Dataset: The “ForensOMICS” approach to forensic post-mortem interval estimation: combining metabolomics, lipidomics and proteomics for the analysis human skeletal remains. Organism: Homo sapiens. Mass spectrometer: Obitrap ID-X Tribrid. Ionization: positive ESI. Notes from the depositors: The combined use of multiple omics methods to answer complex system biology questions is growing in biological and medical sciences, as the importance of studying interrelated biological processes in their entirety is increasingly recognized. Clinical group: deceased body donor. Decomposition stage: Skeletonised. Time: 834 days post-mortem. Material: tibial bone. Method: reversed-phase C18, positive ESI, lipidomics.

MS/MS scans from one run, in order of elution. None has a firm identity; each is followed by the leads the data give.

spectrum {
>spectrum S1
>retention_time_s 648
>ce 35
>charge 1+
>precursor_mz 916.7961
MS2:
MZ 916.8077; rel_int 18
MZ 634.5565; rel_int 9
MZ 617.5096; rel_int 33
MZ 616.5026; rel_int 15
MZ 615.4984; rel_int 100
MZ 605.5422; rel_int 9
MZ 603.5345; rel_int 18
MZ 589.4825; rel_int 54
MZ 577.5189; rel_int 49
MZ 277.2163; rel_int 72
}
Tentative composition C57H106NO7+.
Peak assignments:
- 615.4984 = C39H67O5+
- 603.5345 = C39H71O4+
- 589.4825 = C37H65O5+
- 577.5189 = C37H69O4+
- 277.2163 = C18H29O2+

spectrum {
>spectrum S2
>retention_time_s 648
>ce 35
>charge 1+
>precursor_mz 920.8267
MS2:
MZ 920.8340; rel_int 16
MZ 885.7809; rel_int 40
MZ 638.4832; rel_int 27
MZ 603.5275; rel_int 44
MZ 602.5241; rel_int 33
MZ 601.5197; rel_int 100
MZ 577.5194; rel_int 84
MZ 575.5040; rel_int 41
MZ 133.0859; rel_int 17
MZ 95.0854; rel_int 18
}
Tentative composition C57H110NO7+.

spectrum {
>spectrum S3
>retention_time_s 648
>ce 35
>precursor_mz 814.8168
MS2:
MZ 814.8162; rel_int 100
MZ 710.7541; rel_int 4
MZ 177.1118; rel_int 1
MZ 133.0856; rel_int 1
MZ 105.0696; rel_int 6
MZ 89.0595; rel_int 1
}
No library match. No confident formula. Small ions: 105.0696 C8H9+, 89.0595 C4H9O2+.

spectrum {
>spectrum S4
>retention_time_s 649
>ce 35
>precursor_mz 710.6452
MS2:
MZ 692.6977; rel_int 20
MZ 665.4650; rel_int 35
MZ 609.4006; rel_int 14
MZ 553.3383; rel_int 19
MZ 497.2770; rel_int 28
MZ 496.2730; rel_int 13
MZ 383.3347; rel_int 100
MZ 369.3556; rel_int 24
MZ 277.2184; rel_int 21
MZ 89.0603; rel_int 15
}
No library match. No confident formula.

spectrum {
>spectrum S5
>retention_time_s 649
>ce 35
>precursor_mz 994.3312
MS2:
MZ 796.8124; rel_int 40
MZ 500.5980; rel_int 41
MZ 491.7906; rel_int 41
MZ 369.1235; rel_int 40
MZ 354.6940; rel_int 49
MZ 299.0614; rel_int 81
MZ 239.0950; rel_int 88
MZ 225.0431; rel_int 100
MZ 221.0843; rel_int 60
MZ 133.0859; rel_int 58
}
Likely siloxane background ion. A better scan would help confirm this. The spectrum may be mixed.

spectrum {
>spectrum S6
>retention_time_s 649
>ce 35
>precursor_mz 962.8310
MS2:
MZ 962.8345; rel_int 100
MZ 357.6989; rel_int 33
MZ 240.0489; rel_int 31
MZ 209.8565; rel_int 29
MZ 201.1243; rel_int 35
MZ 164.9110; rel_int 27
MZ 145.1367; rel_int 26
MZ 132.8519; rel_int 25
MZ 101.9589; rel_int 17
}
Tentative composition C59H110NO8+. The selected precursor is its M+2 isotope peak.

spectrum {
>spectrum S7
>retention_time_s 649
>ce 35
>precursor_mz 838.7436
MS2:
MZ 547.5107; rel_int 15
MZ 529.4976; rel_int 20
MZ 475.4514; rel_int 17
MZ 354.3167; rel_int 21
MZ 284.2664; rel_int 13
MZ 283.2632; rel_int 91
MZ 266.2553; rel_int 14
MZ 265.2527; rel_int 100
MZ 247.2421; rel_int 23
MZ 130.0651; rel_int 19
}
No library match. No confident formula. Small ions: 130.0651 C9H8N+.

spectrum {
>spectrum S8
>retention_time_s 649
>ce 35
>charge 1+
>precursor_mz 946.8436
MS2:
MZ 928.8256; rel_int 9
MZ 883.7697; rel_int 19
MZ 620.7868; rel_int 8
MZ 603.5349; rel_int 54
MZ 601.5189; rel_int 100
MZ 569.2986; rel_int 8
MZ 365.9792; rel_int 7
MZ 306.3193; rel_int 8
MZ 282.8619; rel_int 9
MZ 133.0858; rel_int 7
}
Tentative composition C59H112NO7+.
Peak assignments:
- 603.5349 = C39H71O4+
- 601.5189 = C39H69O4+
